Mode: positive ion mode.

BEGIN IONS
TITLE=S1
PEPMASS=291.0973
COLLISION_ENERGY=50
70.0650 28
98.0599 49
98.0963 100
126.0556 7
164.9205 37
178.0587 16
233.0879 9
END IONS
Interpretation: Composition C14H15N2O5+; not identified further. This scan alone may not settle the call. The spectrum may be mixed. tR 493 s.

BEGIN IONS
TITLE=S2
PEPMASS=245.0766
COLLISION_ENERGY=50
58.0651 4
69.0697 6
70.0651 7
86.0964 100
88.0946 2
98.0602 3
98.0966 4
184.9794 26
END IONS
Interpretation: Composition C9H13N2O6+; not identified further. This scan alone may not settle the call. tR 493 s.

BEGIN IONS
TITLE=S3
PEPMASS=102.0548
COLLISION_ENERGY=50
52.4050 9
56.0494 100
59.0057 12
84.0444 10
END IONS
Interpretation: Composition C4H8NO2+; not identified further. May be an in-source fragment. Estimated probability 1.00. tR 493 s.
Fragment ions: 56.0494 C3H6N+ loss of CH2O2; 84.0444 C4H6NO+ loss of H2O

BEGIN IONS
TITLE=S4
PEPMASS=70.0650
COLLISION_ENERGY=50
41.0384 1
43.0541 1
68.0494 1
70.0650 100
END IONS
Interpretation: Composition C4H8N+; not identified further. Estimated probability 0.99. tR 494 s.
Fragment ions: 41.0384 C3H5+ loss of CH3N; 43.0541 C3H7+ loss of HCN; 70.0650 precursor

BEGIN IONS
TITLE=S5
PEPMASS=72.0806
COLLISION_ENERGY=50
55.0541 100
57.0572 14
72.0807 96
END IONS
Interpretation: Composition C4H10N+; not identified further. May be an in-source fragment. Estimated probability 1.00. tR 494 s.
Fragment ions: 55.0541 C4H7+ loss of NH3; 72.0807 precursor

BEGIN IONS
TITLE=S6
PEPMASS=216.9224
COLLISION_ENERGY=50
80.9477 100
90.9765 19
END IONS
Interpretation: Likely salt cluster ion: C2H2O4ClNa4+. Estimated probability 0.97. tR 494 s.

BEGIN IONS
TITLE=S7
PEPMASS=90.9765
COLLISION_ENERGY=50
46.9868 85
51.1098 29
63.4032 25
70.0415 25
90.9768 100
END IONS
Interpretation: Likely inorganic or metal-containing ion. This scan alone may not settle the call. Estimated probability 0.78. tR 494 s.

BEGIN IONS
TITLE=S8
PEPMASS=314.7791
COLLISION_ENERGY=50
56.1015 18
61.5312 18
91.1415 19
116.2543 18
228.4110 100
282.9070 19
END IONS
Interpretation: Likely inorganic or metal-containing ion. This scan alone may not settle the call. Estimated probability 0.78. tR 494 s.

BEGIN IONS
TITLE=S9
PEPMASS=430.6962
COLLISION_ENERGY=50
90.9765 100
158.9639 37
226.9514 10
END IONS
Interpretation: Likely inorganic or metal-containing ion. Estimated probability 0.80. tR 494 s.

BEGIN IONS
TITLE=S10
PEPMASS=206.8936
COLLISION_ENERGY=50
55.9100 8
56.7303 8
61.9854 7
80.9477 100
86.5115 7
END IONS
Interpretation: Likely salt cluster ion: CHO2Cl2Na4+. This scan alone may not settle the call. Estimated probability 0.95. tR 494 s.

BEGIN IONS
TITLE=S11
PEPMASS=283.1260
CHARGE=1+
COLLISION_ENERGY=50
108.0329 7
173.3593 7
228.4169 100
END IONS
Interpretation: Composition C11H20N2NaO5+; not identified further. This scan alone may not settle the call. Much of the strong signal is not assigned to this ion. tR 494 s.

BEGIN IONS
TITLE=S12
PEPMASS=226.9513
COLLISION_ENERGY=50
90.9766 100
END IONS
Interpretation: Likely salt cluster ion: C3HO4F3Na3+. Estimated probability 0.97. tR 494 s.

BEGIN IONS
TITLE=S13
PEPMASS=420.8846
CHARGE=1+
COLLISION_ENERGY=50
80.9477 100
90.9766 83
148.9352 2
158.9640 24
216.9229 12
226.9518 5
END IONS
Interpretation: Likely inorganic or metal-containing ion. Estimated probability 0.80. tR 495 s.

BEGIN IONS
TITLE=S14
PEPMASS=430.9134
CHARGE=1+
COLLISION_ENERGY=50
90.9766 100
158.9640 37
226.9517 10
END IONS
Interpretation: Likely salt cluster ion: C6H6O12Na7+. Estimated probability 0.84. tR 495 s.

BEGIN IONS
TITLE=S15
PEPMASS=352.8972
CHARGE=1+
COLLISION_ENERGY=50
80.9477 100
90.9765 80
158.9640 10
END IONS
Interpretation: Likely inorganic or metal-containing ion. Estimated probability 0.80. tR 495 s.

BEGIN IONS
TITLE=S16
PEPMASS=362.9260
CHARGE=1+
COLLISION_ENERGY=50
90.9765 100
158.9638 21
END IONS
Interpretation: Likely salt cluster ion: C5H5O10Na6+. This scan alone may not settle the call. Estimated probability 0.92. tR 495 s.

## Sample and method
Sample origin: Escherichia coli
Acquired on: Thermo Orbitrap Exploris 240
Strain: clinical isolate
Material: culture supernatant
Time: 4 h
Dose: 4x MIC
Data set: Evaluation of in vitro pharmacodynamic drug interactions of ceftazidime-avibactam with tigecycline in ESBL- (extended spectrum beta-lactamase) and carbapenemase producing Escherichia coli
